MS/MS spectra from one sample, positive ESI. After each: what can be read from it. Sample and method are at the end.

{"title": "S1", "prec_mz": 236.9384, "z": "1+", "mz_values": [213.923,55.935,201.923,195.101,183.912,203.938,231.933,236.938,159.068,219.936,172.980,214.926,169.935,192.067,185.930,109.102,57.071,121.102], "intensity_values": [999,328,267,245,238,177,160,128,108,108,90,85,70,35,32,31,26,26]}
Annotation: Reads as inorganic or metal-containing ion. RT = 267 s

{"title": "S2", "prec_mz": 209.1174, "z": "1+", "mz_values": [209.117,153.055,84.960,139.039,135.044,143.997,57.070,56.965,102.970,97.991,117.959,125.988,203.939,154.058,116.002,195.141,109.101,140.042], "intensity_values": [999,440,318,304,150,102,89,75,71,64,46,45,44,41,40,39,38,36], "assignment": ["precursor","C8H9O3+ (loss of C4H8)","","C7H7O3+ (loss of C5H10)","C8H7O2+ (loss of C4H10O)","","C4H9+","","","","","","","","","","C8H13+",""]}
Annotation: Ion formula probably C12H17O3+. May be an in-source fragment. RT = 268 s

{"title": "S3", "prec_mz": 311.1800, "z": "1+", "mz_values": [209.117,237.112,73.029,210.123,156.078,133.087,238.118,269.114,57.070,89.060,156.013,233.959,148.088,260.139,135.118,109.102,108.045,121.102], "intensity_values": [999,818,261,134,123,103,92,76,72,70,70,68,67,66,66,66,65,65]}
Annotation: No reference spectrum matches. No confident formula. Fragments with one fitting formula: 108.045 C6H6NO+, 89.060 C4H9O2+, 73.029 C3H5O2+, 57.070 C4H9+. RT = 269 s

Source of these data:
Source: Homo sapiens
Instrument: Q Exactive
Preparation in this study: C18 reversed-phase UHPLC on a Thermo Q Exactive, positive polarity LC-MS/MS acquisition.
Material: blood plasma
Method: C18 RP-UHPLC, positive mode, Q Exactive
Title: ONR HumanStudy
